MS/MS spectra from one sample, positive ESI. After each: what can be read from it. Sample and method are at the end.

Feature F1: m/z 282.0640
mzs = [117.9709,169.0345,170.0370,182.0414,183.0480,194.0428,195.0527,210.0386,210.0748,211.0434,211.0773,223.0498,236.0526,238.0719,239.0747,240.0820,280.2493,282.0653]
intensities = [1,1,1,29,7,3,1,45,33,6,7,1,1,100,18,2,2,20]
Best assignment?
Precursor loses CO2 to 238.0719. Tentative formulas, best first: C12H12NO7+, score 0.18. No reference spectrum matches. Retention 0.3 min.

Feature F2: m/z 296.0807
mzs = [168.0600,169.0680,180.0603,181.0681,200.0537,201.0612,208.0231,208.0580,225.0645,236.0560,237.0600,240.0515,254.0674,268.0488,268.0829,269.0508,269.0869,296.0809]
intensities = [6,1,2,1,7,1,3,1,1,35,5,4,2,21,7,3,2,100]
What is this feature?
Precursor loses CO to 268.0829, C2H4 to 268.0488. Tentative formulas, best first: C14H18NO2S2+, score 0.10; C10H18NO7S+, score 0.09. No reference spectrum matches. Retention 0.3 min.

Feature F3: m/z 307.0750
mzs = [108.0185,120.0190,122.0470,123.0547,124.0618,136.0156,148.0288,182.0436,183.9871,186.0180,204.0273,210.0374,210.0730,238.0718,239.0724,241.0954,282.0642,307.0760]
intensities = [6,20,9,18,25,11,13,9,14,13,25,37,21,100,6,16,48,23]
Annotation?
Tentative formulas, best first: C14H15N2O4S+, score 0.55. The first would be C14H14N2O4S as [M+H]+. Under C14H15N2O4S+: main product ions: 241.0954 C14H13N2O2+, 210.0374 C13H8NS+, 204.0273 C10H6NO4+, 182.0436 C8H8NO4+, 123.0547 C6H7N2O+. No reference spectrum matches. Retention 0.4 min.

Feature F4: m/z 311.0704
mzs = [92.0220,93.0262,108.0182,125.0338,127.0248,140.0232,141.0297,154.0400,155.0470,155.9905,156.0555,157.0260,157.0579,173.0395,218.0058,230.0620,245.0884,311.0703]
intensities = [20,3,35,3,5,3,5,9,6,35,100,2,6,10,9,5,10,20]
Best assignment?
Tentative formulas, best first: C13H15N2O5S+, score 0.47. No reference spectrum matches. Retention 1.1 min.

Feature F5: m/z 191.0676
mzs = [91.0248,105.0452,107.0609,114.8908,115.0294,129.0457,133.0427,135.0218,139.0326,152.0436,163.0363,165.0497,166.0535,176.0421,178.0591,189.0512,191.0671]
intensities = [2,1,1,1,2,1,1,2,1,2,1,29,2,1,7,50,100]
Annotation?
Tentative formulas, best first: C7H15N2S2+, score 0.12. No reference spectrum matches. Retention 2.6 min.

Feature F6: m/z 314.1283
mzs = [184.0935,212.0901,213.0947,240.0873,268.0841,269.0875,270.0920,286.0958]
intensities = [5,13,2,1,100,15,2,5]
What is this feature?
Precursor loses C2H6O to 268.0841. Formula: undetermined. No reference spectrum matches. Retention 4.0 min.

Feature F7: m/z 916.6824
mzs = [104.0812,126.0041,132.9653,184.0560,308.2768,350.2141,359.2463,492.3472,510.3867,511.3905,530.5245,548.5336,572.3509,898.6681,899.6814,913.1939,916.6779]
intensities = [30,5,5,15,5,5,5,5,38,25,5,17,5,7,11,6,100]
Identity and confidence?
Precursor loses H2O to 898.6681. Small ions: 104.0812 C3H10N3O+. Formula: undetermined. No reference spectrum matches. Retention 6.6 min.

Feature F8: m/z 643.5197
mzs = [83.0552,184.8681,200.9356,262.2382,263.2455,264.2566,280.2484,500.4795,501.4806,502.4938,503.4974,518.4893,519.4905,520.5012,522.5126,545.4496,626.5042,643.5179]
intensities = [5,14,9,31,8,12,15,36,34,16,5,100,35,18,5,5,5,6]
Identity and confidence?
Precursor loses C2H8NO4P to 502.4938. Tentative formulas, best first: C36H72N2O5P+, score 0.09. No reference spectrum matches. Retention 8.5 min.

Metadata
Instrument: maXis
Method: C18 reversed phase, ESI, maXis Q-TOF
Run type: pooled QC
Study: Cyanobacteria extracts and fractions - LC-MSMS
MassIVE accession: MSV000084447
